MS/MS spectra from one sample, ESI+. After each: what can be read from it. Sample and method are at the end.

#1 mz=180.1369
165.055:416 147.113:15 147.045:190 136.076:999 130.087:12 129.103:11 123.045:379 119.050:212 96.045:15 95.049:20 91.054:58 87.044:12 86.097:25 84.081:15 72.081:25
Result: By mass alone: 91.054 C7H7+. Formula: undetermined. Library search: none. Observed at 0.4 min.

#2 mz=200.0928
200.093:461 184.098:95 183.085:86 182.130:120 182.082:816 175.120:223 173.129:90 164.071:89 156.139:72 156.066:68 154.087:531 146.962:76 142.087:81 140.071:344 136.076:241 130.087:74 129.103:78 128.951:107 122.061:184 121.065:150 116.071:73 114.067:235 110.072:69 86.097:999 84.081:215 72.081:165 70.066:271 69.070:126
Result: Tentative composition C9H14NO4+. Another ion of the same compound would help confirm this. Estimated probability 0.70. Observed at 0.6 min.
Peak assignments: 69.070: C5H9+; 70.066: C4H8N+; 72.081: C4H10N+; 84.081: C5H10N+; 86.097: C5H12N+; 121.065: C8H9O+ (loss of CH5NO3); 122.061: C7H8NO+ (loss of C2H6O3); 130.087: C6H12NO2+ (loss of C3H2O2); 136.076: C8H10NO+ (loss of CH2O2 + H2O); 140.071: C7H10NO2+ (loss of C2H4O2); 142.087: C7H12NO2+ (loss of C2H2O2); 154.087: C8H12NO2+ (loss of CH2O2); 156.066: C7H10NO3+ (loss of C2H4O); 164.071: C9H10NO2+ (loss of 2 H2O); 182.082: C9H12NO3+ (loss of H2O); 200.093: C9H14NO4+ precursor

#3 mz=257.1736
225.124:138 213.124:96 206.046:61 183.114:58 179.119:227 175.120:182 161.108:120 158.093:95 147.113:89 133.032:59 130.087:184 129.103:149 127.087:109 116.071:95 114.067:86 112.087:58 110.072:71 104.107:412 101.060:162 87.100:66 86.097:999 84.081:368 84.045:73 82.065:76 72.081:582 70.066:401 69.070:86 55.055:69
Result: By mass alone: 161.108 C10H13N2+, 158.093 C6H12N3O2+, 114.067 C4H8N3O+, 112.087 C5H10N3+, 110.072 C5H8N3+, 104.107 C5H14NO+, 101.060 C5H9O2+, 86.097 C5H12N+, 84.081 C5H10N+, 82.065 C5H8N+, 72.081 C4H10N+, 70.066 C4H8N+, 69.070 C5H9+, 55.055 C4H7+. Possible markers: 104.107 (choline), 86.097 (leucine or isoleucine immonium), 84.081 (lysine or pipecolate immonium). Formula: undetermined. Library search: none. Observed at 0.7 min.

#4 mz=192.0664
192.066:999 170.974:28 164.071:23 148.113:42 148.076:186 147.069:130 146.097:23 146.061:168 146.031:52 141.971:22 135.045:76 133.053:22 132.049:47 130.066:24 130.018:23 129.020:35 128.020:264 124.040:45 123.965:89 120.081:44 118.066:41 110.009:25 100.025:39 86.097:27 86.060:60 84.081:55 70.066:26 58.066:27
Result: Tentative composition C10H10NO3+. May be an in-source fragment. Observed at 1.0 min.

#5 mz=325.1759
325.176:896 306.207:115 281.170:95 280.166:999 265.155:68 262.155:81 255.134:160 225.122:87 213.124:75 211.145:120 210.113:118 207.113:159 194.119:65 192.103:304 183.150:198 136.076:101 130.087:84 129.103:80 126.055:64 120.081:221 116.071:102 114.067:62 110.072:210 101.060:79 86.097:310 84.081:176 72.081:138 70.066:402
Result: By mass alone: 136.076 C8H10NO+, 130.087 C6H12NO2+, 129.103 C6H13N2O+, 126.055 C6H8NO2+, 120.081 C8H10N+, 116.071 C5H10NO2+, 114.067 C4H8N3O+, 110.072 C5H8N3+, 101.060 C5H9O2+, 86.097 C5H12N+, 84.081 C5H10N+, 72.081 C4H10N+, 70.066 C4H8N+. Possible markers: 120.081 (phenylalanine immonium), 110.072 (histidine immonium), 86.097 (leucine or isoleucine immonium). Formula: undetermined. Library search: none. Observed at 1.7 min.

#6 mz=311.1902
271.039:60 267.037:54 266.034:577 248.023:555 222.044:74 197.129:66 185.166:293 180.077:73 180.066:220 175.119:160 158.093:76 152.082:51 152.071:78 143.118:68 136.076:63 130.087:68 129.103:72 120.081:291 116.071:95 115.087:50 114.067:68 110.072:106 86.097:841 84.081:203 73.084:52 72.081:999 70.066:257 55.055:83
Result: By mass alone: 152.082 C7H10N3O+, 143.118 C7H15N2O+, 136.076 C8H10NO+, 129.103 C6H13N2O+, 120.081 C8H10N+, 115.087 C5H11N2O+, 114.067 C4H8N3O+, 110.072 C5H8N3+, 86.097 C5H12N+, 84.081 C5H10N+, 72.081 C4H10N+, 70.066 C4H8N+, 55.055 C4H7+. Possible markers: 120.081 (phenylalanine immonium), 86.097 (leucine or isoleucine immonium), 84.081 (lysine or pipecolate immonium). Formula: undetermined. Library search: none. Observed at 2.0 min.

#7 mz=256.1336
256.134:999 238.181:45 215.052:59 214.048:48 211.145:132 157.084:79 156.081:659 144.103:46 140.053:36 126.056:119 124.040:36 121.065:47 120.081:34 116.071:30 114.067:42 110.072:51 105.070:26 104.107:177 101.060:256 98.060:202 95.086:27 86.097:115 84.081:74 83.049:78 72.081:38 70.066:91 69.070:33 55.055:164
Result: Likely formula C16H18NO2 ([M]+, ion C16H18NO2+). Estimated probability 0.89. Observed at 2.0 min.
Peak assignments: 55.055: C4H7+; 69.070: C5H9+; 70.066: C4H8N+; 72.081: C4H10N+; 83.049: C5H7O+; 84.081: C5H10N+; 86.097: C5H12N+; 95.086: C7H11+; 98.060: C5H8NO+; 101.060: C5H9O2+; 116.071: C5H10NO2+; 120.081: C8H10N+; 121.065: C8H9O+; 124.040: C6H6NO2+; 126.056: C6H8NO2+; 156.081: C11H10N+; 256.134: C16H18NO2+ precursor
Candidates for C16H18NO2 [M]+, with the chance of each: 0.20 O=C(O)CCCC[n+]1ccc(-c2ccccc2)cc1 (in silico); 0.80 none of these

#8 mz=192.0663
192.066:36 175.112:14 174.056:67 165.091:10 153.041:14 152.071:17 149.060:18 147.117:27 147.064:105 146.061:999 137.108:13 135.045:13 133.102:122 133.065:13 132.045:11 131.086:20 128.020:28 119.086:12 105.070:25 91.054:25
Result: Tentatively 5-hydroxyindole-3-acetic acid, O=C(O)Cc1c[nH]c2ccc(O)cc12 (C10H9NO3, [M+H]+). Likely class: Indoles and derivatives. Estimated probability 0.56. Observed at 2.4 min.
Peak assignments: 146.061: C9H8NO+ (loss of CH2O2); 174.056: C10H8NO2+ (loss of H2O); 192.066: C10H10NO3+ precursor
Candidates for C10H9NO3 [M+H]+, with the chance of each: 0.56 5-hydroxyindole-3-acetic acid, O=C(O)Cc1c[nH]c2ccc(O)cc12; 0.07 (2-oxo-2,3-dihydro-1H-indol-3-yl)acetic acid, O=C(O)CC1C(O)=Nc2ccccc21; 0.37 none of these

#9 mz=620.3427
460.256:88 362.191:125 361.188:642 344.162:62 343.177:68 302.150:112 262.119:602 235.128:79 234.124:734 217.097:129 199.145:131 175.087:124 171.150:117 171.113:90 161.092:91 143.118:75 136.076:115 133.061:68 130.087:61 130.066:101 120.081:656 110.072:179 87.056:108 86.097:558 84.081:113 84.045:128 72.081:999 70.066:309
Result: By mass alone: 171.150 C9H19N2O+, 171.113 C8H15N2O2+, 161.092 C6H13N2O3+, 143.118 C7H15N2O+, 136.076 C8H10NO+, 130.087 C6H12NO2+, 130.066 C9H8N+, 120.081 C8H10N+, 110.072 C5H8N3+, 87.056 C3H7N2O+, 86.097 C5H12N+, 84.081 C5H10N+, 84.045 C4H6NO+, 72.081 C4H10N+, 70.066 C4H8N+. Possible markers: 120.081 (phenylalanine immonium), 110.072 (histidine immonium), 86.097 (leucine or isoleucine immonium). Formula: undetermined. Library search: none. Observed at 2.4 min.

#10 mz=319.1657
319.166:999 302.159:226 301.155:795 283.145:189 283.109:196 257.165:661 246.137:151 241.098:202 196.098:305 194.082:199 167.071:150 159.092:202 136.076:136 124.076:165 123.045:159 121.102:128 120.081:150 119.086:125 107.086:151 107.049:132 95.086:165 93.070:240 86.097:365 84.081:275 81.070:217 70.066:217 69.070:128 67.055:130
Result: Likely formula C17H22N2O4 ([M+H]+, ion C17H23N2O4+). This scan alone may not settle the call. Estimated probability 0.85. Observed at 2.6 min.
Peak assignments: 67.055: C5H7+; 69.070: C5H9+; 70.066: C4H8N+; 81.070: C6H9+; 84.081: C5H10N+; 86.097: C5H12N+; 93.070: C7H9+; 95.086: C7H11+; 107.049: C7H7O+; 107.086: C8H11+; 119.086: C9H11+; 120.081: C8H10N+; 123.045: C7H7O2+; 124.076: C7H10NO+; 136.076: C8H10NO+; 159.092: C10H11N2+; 167.071: C9H11O3+; 194.082: C10H12NO3+; 196.098: C10H14NO3+; 241.098: C14H13N2O2+ (loss of C3H10O2); 246.137: C14H18N2O2+•; 257.165: C16H21N2O+ (loss of CH2O3); 283.145: C17H19N2O2+ (loss of 2 H2O); 301.155: C17H21N2O3+ (loss of H2O); 319.166: C17H23N2O4+ precursor

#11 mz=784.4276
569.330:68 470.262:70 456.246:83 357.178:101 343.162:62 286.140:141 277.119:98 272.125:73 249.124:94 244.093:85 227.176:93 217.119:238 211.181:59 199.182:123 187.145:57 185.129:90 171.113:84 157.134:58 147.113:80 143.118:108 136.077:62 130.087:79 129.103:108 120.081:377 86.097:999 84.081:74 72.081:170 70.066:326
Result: Likely formula C39H57N7O10 ([M+H]+, ion C39H58N7O10+). This scan alone may not settle the call. Estimated probability 0.82. Observed at 2.6 min.
Peak assignments: 70.066: C4H8N+; 72.081: C4H10N+; 84.081: C5H10N+; 86.097: C5H12N+; 120.081: C8H10N+; 129.103: C6H13N2O+; 130.087: C6H12NO2+; 136.077: C8H10NO+; 143.118: C7H15N2O+; 147.113: C6H15N2O2+; 157.134: C8H17N2O+; 171.113: C8H15N2O2+; 185.129: C9H17N2O2+; 187.145: C9H19N2O2+; 199.182: C11H23N2O+; 211.181: C12H23N2O+; 217.119: C9H17N2O4+; 227.176: C12H23N2O2+; 244.093: C9H14N3O5+; 249.124: C13H17N2O3+; 272.125: C11H18N3O5+; 277.119: C14H17N2O4+; 286.140: C12H20N3O5+; 456.246: C20H34N5O7+; 470.262: C21H36N5O7+

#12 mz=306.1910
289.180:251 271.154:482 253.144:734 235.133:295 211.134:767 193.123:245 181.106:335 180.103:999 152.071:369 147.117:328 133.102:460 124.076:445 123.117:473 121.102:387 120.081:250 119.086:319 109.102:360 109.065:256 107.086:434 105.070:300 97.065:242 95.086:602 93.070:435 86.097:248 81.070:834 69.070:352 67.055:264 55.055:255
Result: Tentative composition C14H28NO6+. Another ion of the same compound would help confirm this. Estimated probability 0.60. Observed at 2.8 min.
Peak assignments: 55.055: C4H7+; 67.055: C5H7+; 69.070: C5H9+; 81.070: C6H9+; 86.097: C5H12N+; 93.070: C7H9+; 95.086: C7H11+; 97.065: C6H9O+; 105.070: C8H9+; 107.086: C8H11+; 109.065: C7H9O+; 109.102: C8H13+; 119.086: C9H11+; 120.081: C8H10N+; 123.117: C9H15+; 124.076: C7H10NO+; 133.102: C10H13+; 147.117: C11H15+; 152.071: C8H10NO2+; 193.123: C12H17O2+; 211.134: C12H19O3+ (loss of C2H9NO3); 235.133: C14H19O3+ (loss of H9NO3); 253.144: C14H21O4+ (loss of 2 H2O + NH3); 271.154: C14H23O5+ (loss of H2O + NH3)

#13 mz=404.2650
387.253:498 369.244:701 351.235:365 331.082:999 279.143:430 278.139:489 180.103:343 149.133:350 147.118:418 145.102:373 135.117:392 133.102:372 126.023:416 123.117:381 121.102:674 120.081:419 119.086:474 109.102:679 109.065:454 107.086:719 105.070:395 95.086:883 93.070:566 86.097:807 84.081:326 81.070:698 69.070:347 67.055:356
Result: Ion formula C20H38NO7+; adduct and structure open. Estimated probability 0.99. Observed at 3.4 min.
Peak assignments: 67.055: C5H7+; 69.070: C5H9+; 81.070: C6H9+; 93.070: C7H9+; 95.086: C7H11+; 105.070: C8H9+; 107.086: C8H11+; 109.065: C7H9O+; 109.102: C8H13+; 119.086: C9H11+; 123.117: C9H15+; 133.102: C10H13+; 135.117: C10H15+; 145.102: C11H13+; 147.118: C11H15+; 149.133: C11H17+; 180.103: C10H14NO2+

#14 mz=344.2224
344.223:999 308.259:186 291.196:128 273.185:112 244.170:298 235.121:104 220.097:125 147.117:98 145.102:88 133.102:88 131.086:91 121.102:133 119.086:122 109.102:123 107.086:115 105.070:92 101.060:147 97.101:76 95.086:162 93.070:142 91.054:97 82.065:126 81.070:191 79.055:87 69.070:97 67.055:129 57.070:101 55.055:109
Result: By mass alone: 147.117 C11H15+, 145.102 C11H13+, 133.102 C10H13+, 131.086 C10H11+, 119.086 C9H11+, 109.102 C8H13+, 107.086 C8H11+, 105.070 C8H9+, 101.060 C5H9O2+, 97.101 C7H13+, 95.086 C7H11+, 93.070 C7H9+, 91.054 C7H7+, 82.065 C5H8N+, 81.070 C6H9+, 79.055 C6H7+, 69.070 C5H9+, 67.055 C5H7+, 57.070 C4H9+, 55.055 C4H7+. Possible markers: 91.054 (benzyl or tropylium). Formula: undetermined. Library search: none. Observed at 3.4 min.

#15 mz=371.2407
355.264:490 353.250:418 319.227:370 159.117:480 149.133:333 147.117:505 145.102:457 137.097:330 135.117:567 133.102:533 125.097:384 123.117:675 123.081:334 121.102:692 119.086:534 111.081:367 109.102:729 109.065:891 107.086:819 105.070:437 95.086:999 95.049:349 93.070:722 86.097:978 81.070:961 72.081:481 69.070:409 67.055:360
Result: By mass alone: 159.117 C12H15+, 149.133 C11H17+, 147.117 C11H15+, 145.102 C11H13+, 137.097 C9H13O+, 135.117 C10H15+, 133.102 C10H13+, 125.097 C8H13O+, 123.117 C9H15+, 123.081 C8H11O+, 119.086 C9H11+, 111.081 C7H11O+, 109.102 C8H13+, 109.065 C7H9O+, 107.086 C8H11+, 105.070 C8H9+, 95.086 C7H11+, 95.049 C6H7O+, 93.070 C7H9+, 86.097 C5H12N+, 81.070 C6H9+, 72.081 C4H10N+, 69.070 C5H9+, 67.055 C5H7+. Possible markers: 86.097 (leucine or isoleucine immonium). Formula: undetermined. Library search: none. Observed at 3.5 min.

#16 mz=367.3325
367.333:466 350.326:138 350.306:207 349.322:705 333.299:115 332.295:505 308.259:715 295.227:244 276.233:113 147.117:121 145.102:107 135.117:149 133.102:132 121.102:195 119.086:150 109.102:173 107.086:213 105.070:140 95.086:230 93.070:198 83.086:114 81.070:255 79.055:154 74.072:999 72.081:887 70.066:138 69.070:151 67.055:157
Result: Ion formula C22H43N2O2+; adduct and structure open. Estimated probability 1.00. Observed at 4.2 min.
Peak assignments: 67.055: C5H7+; 69.070: C5H9+; 70.066: C4H8N+; 72.081: C4H10N+; 79.055: C6H7+; 81.070: C6H9+; 83.086: C6H11+; 93.070: C7H9+; 95.086: C7H11+; 105.070: C8H9+; 107.086: C8H11+; 109.102: C8H13+; 119.086: C9H11+; 133.102: C10H13+; 135.117: C10H15+; 145.102: C11H13+; 147.117: C11H15+; 308.259: C19H34NO2+ (loss of C3H9N); 332.295: C22H38NO+ (loss of H2O + NH3); 349.322: C22H41N2O+ (loss of H2O); 350.306: C22H40NO2+ (loss of NH3); 367.333: C22H43N2O2+ precursor

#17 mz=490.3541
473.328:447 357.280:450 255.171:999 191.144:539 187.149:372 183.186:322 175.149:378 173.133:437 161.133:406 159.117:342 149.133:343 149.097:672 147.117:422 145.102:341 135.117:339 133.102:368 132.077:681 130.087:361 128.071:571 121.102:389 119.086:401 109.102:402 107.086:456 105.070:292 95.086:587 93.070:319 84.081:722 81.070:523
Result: Tentative composition C29H48NO5+. Another ion of the same compound would help confirm this. Estimated probability 0.85. Observed at 4.2 min.
Peak assignments: 81.070: C6H9+; 93.070: C7H9+; 95.086: C7H11+; 105.070: C8H9+; 107.086: C8H11+; 109.102: C8H13+; 119.086: C9H11+; 133.102: C10H13+; 135.117: C10H15+; 145.102: C11H13+; 147.117: C11H15+; 149.097: C10H13O+; 149.133: C11H17+; 159.117: C12H15+; 161.133: C12H17+; 173.133: C13H17+; 175.149: C13H19+; 187.149: C14H19+; 191.144: C13H19O+; 357.280: C24H37O2+; 473.328: C29H45O5+ (loss of NH3)

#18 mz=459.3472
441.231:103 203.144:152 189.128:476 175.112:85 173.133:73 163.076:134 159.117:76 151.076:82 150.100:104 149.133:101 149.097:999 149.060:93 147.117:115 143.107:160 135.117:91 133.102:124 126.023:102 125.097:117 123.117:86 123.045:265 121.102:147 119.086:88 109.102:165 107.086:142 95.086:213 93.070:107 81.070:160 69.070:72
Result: Likely formula C29H46O4 ([M+H]+, ion C29H47O4+). Estimated probability 0.72. Observed at 4.4 min.
Peak assignments: 69.070: C5H9+; 81.070: C6H9+; 93.070: C7H9+; 95.086: C7H11+; 107.086: C8H11+; 109.102: C8H13+; 119.086: C9H11+; 123.045: C7H7O2+; 123.117: C9H15+; 125.097: C8H13O+; 133.102: C10H13+; 135.117: C10H15+; 143.107: C8H15O2+; 147.117: C11H15+; 149.060: C9H9O2+; 149.097: C10H13O+; 149.133: C11H17+; 151.076: C9H11O2+; 159.117: C12H15+; 163.076: C10H11O2+; 173.133: C13H17+; 175.112: C12H15O+; 189.128: C13H17O+; 203.144: C14H19O+

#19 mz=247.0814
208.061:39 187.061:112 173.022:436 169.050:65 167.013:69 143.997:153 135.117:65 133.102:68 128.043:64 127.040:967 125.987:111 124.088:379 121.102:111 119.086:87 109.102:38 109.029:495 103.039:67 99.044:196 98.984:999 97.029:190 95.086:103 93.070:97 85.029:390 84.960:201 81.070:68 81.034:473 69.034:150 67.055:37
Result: Ion formula C10H15O7+; adduct and structure open. Estimated probability 1.00. Observed at 4.7 min.
Peak assignments: 69.034: C4H5O+; 81.034: C5H5O+; 81.070: C6H9+; 85.029: C4H5O2+; 93.070: C7H9+; 95.086: C7H11+; 97.029: C5H5O2+; 99.044: C5H7O2+; 103.039: C4H7O3+; 109.029: C6H5O2+; 127.040: C6H7O3+; 169.050: C8H9O4+ (loss of C2H6O3); 187.061: C8H11O5+ (loss of C2H4O2)
Candidates, with the chance of each: 0.09 CC(=O)OC1C2COC(O2)C(OC(C)=O)C1O as [M+H]+; 0.05 cellulose acetate, CC(=O)OCC1OC(O)C(OC(C)=O)C(O)C1O as [M+H-H2O]+; 0.04 CC(=O)OC1C2OCC(O2)C(O)C1OC(C)=O as [M+H]+; 0.04 CC(=O)OCC1OC(O)(COC(C)=O)C(O)C1O as [M+H-H2O]+; 0.78 none of these

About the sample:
Organism or sample type: Mus musculus
Instrument: Q-Exactive
Preparation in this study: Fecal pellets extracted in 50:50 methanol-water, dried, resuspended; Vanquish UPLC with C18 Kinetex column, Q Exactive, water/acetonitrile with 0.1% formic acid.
Material: feces
Dataset: assorted dataset
